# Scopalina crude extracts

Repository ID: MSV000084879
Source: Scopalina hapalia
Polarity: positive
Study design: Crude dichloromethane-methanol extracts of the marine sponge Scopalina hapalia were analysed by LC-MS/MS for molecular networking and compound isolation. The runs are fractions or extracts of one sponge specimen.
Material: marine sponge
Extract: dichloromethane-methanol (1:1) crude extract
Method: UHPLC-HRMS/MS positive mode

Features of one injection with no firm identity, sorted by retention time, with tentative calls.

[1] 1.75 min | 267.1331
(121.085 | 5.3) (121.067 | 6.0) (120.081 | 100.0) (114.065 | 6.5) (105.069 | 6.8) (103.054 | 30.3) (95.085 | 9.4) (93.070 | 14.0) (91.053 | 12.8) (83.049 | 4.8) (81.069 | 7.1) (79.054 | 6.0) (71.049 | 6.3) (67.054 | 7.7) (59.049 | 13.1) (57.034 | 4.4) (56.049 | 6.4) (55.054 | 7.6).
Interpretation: Best ion formula, uncertain: C13H19N2O4+. Likely class: Carboxylic acids and derivatives. Estimated probability 0.59.
Assigned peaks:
- 120.081: C8H10N+
- 105.069: C8H9+
- 103.054: C8H7+
- 95.085: C7H11+
- 93.070: C7H9+
- 83.049: C5H7O+
- 79.054: C6H7+
- 71.049: C4H7O+
- 67.054: C5H7+
- 59.049: C3H7O+
- 57.034: C3H5O+
- 56.049: C3H6N+
- 55.054: C4H7+

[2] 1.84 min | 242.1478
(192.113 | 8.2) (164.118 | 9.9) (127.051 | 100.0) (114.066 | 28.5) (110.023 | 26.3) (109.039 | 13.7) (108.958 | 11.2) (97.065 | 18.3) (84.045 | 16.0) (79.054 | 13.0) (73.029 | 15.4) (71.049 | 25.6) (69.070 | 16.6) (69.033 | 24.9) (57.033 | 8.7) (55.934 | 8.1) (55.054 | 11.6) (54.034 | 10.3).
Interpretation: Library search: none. No confident formula. Fragments with one fitting formula: 164.118 C9H14N3+, 110.023 C5H4NO2+, 109.039 C5H5N2O+, 79.054 C6H7+, 73.029 C3H5O2+, 69.070 C5H9+, 57.033 C3H5O+, 55.054 C4H7+, 54.034 C3H4N+.

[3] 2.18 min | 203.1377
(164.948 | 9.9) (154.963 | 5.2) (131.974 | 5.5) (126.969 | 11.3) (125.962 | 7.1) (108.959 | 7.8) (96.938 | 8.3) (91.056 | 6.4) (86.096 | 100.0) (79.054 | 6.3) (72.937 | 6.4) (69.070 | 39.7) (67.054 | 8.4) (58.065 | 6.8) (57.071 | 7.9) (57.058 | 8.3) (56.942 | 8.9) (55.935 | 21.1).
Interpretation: Ion C9H19N2O3+, likely [M+H]+ of C9H18N2O3; structure open. Likely class: Carboxylic acids and derivatives. Estimated probability 0.82.
Assigned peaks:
- 86.096: C5H12N+
- 79.054: C6H7+
- 69.070: C5H9+
- 67.054: C5H7+
- 58.065: C3H8N+
- 57.071: C4H9+
